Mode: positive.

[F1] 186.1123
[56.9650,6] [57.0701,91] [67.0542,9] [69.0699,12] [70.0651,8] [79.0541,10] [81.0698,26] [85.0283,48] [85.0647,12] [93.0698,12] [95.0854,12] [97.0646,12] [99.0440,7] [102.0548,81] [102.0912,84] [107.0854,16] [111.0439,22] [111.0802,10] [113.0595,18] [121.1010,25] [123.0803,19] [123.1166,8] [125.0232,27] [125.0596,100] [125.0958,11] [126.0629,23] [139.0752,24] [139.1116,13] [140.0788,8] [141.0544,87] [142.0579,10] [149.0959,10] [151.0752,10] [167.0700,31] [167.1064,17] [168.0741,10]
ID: C9H16NO3+; most likely C9H15NO3 as [M+H]+. No structure assigned. (p = 0.79). Retention 2.1 min.
Fragment ions: 151.0752 C9H11O2+; 141.0544 C7H9O3+; 139.0752 C8H11O2+; 125.0958 C8H13O+; 125.0596 C7H9O2+; 123.0803 C8H11O+; 113.0595 C6H9O2+; 111.0802 C7H11O+; 111.0439 C6H7O2+; 107.0854 C8H11+; 102.0912 C5H12NO+; 102.0548 C4H8NO2+; 99.0440 C5H7O2+; 97.0646 C6H9O+; 95.0854 C7H11+; 93.0698 C7H9+; 85.0647 C5H9O+; 85.0283 C4H5O2+; 81.0698 C6H9+; 79.0541 C6H7+; 70.0651 C4H8N+; 69.0699 C5H9+; 67.0542 C5H7+; 57.0701 C4H9+
Candidates for C9H15NO3 [M+H]+, with the chance of each: CC(=O)CC(=O)NC(=O)CC(C)C (in silico): 0.07; 2-methyl-N-(3-oxobutanoyl)butanamide, CCC(C)C(=O)NC(=O)CC(C)=O: 0.06; N-(3-oxobutanoyl)pentanamide, CCCCC(=O)NC(=O)CC(C)=O: 0.04; something else: 0.83

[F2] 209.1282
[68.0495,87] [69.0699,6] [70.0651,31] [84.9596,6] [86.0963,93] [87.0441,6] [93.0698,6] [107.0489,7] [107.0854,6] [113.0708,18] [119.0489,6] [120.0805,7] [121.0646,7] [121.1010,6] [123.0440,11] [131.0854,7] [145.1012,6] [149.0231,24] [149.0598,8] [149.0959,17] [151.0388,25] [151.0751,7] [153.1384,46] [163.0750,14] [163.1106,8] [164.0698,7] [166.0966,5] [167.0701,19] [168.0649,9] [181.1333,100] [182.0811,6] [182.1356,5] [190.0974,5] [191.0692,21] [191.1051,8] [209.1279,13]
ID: Ion formula probably C11H17N2O2+. This scan alone may not settle the call. (p = 0.81). Retention 2.1 min.
Fragment ions: 209.1279 precursor; 181.1333 C10H17N2O+; 164.0698 C9H10NO2+; 163.0750 C10H11O2+; 153.1384 C9H17N2+; 151.0751 C9H11O2+; 149.0959 C10H13O+; 149.0598 C9H9O2+; 131.0854 C10H11+; 123.0440 C7H7O2+; 121.0646 C8H9O+; 120.0805 C8H10N+; 119.0489 C8H7O+; 113.0708 C5H9N2O+; 107.0854 C8H11+; 107.0489 C7H7O+; 93.0698 C7H9+; 87.0441 C4H7O2+; 86.0963 C5H12N+; 70.0651 C4H8N+; 69.0699 C5H9+; 68.0495 C4H6N+

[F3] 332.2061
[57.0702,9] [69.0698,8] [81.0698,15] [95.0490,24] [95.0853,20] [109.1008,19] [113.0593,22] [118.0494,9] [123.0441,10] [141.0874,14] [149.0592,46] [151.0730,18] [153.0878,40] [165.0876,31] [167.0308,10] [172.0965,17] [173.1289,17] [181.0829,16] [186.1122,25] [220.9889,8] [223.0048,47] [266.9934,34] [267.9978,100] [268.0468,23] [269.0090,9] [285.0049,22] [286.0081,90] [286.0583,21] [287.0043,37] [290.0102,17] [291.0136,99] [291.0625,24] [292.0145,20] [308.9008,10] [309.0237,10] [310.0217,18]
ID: Ion formula probably C16H30NO6+. This scan alone may not settle the call. Some main peaks are unassigned, so the spectrum may be mixed. Retention 2.2 min.

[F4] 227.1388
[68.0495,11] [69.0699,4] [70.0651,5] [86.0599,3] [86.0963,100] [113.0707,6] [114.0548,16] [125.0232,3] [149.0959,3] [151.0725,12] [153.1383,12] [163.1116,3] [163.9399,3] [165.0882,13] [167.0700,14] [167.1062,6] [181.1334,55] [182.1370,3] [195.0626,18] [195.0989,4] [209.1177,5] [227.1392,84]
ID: C11H19N2O3+; most likely C11H18N2O3 as [M+H]+. No structure assigned. (p = 0.87). Retention 2.2 min.
Fragment ions: 227.1392 precursor; 181.1334 C10H17N2O+; 167.1062 C10H15O2+; 167.0700 C9H11O3+; 153.1383 C9H17N2+; 114.0548 C5H8NO2+; 113.0707 C5H9N2O+; 86.0963 C5H12N+; 70.0651 C4H8N+; 68.0495 C4H6N+
Candidates for C11H18N2O3 [M+H]+, with the chance of each: CC(C)CC1NC(=O)C2C(O)CCN2C1=O: 0.06; CCC(C)C1NC(=O)C2C(O)CCN2C1=O: 0.06; CC(C)CC1N=C(O)C2CCC(O)N2C1=O: 0.05; Staphyloamide A, CCC(C)C1NC(=O)C2(O)CCCN2C1=O: 0.04; something else: 0.79

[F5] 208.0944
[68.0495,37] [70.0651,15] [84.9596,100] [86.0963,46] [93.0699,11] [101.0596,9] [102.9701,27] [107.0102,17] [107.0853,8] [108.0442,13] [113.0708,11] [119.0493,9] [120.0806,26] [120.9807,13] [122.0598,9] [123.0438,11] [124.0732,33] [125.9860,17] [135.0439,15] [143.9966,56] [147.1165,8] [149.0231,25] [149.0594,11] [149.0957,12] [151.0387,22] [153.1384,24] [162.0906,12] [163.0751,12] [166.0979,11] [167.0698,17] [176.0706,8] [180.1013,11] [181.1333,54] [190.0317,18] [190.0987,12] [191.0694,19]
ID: Composition C9H15NNaO3+; not identified further. Another ion of the same compound would help confirm this. Retention 2.1 min.

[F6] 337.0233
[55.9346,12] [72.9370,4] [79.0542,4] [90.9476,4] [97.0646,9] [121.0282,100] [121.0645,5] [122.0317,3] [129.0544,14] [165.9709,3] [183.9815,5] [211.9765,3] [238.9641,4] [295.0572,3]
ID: Probably not a sample metabolite as such: iron adduct ion, FeC13H15NO6+. This scan alone may not settle the call. (p = 0.80). Retention 2.0 min.

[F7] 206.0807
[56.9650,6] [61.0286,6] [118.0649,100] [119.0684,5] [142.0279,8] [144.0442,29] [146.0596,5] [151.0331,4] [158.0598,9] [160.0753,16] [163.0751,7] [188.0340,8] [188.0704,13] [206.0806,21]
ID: Tentatively 1-(3-indolyl)-2R,3-dihydroxypropan-1-one, O=C(c1c[nH]c2ccccc12)C(O)CO (C11H11NO3, [M+H]+). Likely class: Indoles and derivatives. (p = 0.68). Retention 2.3 min.
Fragment ions: 206.0806 precursor; 188.0704 C11H10NO2+; 163.0751 C10H11O2+; 160.0753 C10H10NO+; 158.0598 C10H8NO+; 146.0596 C9H8NO+; 144.0442 C9H6NO+; 118.0649 C8H8N+; 61.0286 C2H5O2+
Candidates for C11H11NO3 [M+H]+, with the chance of each: 1-(3-indolyl)-2R,3-dihydroxypropan-1-one, O=C(c1c[nH]c2ccccc12)C(O)CO: 0.68; something else: 0.32

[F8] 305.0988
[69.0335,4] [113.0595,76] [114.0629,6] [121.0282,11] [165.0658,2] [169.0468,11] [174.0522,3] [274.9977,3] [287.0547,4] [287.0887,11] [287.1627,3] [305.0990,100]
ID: C14H18NaO6+; most likely C14H18O6 as [M+Na]+. No structure assigned. (p = 0.90). Retention 2.3 min.
Fragment ions: 305.0990 precursor; 287.0887 C14H16NaO5+; 169.0468 C6H10NaO4+; 121.0282 C7H5O2+; 113.0595 C6H9O2+; 69.0335 C4H5O+

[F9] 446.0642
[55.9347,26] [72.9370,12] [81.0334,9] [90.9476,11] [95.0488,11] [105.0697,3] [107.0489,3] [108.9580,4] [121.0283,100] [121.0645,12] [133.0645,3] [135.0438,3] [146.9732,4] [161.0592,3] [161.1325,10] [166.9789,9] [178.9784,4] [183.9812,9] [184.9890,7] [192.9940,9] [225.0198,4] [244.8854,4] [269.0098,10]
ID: By mass alone: 161.1325 C12H17+, 121.0645 C8H9O+, 95.0488 C6H7O+, 81.0334 C5H5O+. Retention 2.0 min.

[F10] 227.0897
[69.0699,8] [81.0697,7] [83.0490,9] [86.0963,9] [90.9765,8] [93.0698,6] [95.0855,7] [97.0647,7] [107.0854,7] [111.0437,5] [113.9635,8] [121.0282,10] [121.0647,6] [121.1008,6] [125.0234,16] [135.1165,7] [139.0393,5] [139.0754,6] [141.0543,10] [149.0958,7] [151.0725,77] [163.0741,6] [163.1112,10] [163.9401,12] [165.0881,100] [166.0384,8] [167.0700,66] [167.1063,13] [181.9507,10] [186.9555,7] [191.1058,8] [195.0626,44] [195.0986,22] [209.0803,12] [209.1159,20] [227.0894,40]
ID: Losses from the precursor: H2O to 209.0803, CH4O to 195.0626. By mass alone: 167.0700 C9H11O3+, 149.0958 C10H13O+, 141.0543 C7H9O3+, 139.0754 C8H11O2+, 139.0393 C7H7O3+, 125.0234 C6H5O3+, 121.0647 C8H9O+, 111.0437 C6H7O2+, 107.0854 C8H11+, 97.0647 C6H9O+, 95.0855 C7H11+, 93.0698 C7H9+, 83.0490 C5H7O+, 81.0697 C6H9+, 69.0699 C5H9+. Retention 2.0 min.

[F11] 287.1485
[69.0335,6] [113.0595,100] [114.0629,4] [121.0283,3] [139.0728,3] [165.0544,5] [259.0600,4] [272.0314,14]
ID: Tentatively C=C(C)C(=O)OCCOCCOCCOC(=O)C(=C)C (C14H22O6, [M+H]+). This scan alone may not settle the call. (p = 0.59). Retention 2.0 min.
Fragment ions: 113.0595 C6H9O2+; 69.0335 C4H5O+
Candidates for C14H22O6 [M+H]+, with the chance of each: C=C(C)C(=O)OCCOCCOCCOC(=O)C(=C)C: 0.59; something else: 0.41

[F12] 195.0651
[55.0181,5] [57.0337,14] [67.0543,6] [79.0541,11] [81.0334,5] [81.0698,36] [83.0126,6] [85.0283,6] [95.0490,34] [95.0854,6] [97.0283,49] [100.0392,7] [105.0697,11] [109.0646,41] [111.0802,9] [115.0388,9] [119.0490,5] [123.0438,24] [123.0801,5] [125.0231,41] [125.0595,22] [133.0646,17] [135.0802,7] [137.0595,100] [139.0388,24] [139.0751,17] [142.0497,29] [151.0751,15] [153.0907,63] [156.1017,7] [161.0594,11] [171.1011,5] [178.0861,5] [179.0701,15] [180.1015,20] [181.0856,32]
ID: C10H11O4+; most likely C10H10O4 as [M+H]+. No structure assigned. (p = 0.78). Retention 2.1 min.
Fragment ions: 151.0751 C9H11O2+; 139.0751 C8H11O2+; 139.0388 C7H7O3+; 137.0595 C8H9O2+; 133.0646 C9H9O+; 125.0595 C7H9O2+; 125.0231 C6H5O3+; 123.0801 C8H11O+; 123.0438 C7H7O2+; 119.0490 C8H7O+; 115.0388 C5H7O3+; 111.0802 C7H11O+; 109.0646 C7H9O+; 105.0697 C8H9+; 97.0283 C5H5O2+; 95.0854 C7H11+; 95.0490 C6H7O+; 85.0283 C4H5O2+; 83.0126 C4H3O2+; 81.0698 C6H9+; 81.0334 C5H5O+; 79.0541 C6H7+; 67.0543 C5H7+; 57.0337 C3H5O+; 55.0181 C3H3O+

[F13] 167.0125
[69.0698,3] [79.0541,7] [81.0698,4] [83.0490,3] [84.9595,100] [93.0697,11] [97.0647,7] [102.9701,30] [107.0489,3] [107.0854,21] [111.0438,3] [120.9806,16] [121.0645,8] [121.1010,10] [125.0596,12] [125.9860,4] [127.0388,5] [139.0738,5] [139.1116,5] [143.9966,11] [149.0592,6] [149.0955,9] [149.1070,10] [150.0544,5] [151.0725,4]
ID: Reads as inorganic or metal-containing ion. This scan alone may not settle the call. (p = 0.78). Retention 2.1 min.

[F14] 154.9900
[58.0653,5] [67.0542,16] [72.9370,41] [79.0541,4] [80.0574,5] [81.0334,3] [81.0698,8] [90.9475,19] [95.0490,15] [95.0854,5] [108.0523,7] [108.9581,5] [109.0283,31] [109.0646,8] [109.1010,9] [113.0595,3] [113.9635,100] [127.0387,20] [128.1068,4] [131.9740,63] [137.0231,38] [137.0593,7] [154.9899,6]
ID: Probably not a sample metabolite as such: iron adduct ion, FeC4H7N2O+. (p = 0.93). Retention 2.0 min.

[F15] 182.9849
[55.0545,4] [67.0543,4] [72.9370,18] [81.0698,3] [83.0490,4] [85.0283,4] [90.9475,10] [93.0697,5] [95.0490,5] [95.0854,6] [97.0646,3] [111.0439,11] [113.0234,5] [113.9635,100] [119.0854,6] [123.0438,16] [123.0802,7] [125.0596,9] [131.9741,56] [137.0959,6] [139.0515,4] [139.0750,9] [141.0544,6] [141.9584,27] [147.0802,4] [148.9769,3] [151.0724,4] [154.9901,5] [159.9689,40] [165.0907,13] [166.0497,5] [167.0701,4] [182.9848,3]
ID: Probably not a sample metabolite as such: iron adduct ion, FeC5H7N2O2+. This scan alone may not settle the call. (p = 0.92). Retention 2.1 min.

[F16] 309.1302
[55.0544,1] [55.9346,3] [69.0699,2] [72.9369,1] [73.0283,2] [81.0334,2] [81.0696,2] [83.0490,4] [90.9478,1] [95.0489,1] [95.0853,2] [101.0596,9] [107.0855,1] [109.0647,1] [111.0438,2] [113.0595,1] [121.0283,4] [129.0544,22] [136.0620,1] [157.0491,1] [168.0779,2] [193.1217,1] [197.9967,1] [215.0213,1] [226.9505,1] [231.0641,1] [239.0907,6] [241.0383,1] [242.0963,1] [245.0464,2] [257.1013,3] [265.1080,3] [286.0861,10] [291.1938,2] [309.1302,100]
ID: C14H22NaO6+; most likely C14H22O6 as [M+Na]+. No structure assigned. This scan alone may not settle the call. (p = 0.85). Retention 2.0 min.
Fragment ions: 309.1302 precursor; 257.1013 C12H17O6+; 239.0907 C12H15O5+; 193.1217 C12H17O2+; 129.0544 C6H9O3+; 121.0283 C7H5O2+; 113.0595 C6H9O2+; 111.0438 C6H7O2+; 101.0596 C5H9O2+; 95.0853 C7H11+; 83.0490 C5H7O+; 81.0696 C6H9+; 81.0334 C5H5O+; 73.0283 C3H5O2+; 69.0699 C5H9+

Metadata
Sample origin: Alternaria
MS platform: Q Exactive
Method: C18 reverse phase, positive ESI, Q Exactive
Material: fungal culture extract
Time: 3 weeks
Extract: ethyl acetate
Data set: Chemical and Genetic Fungal Diversity
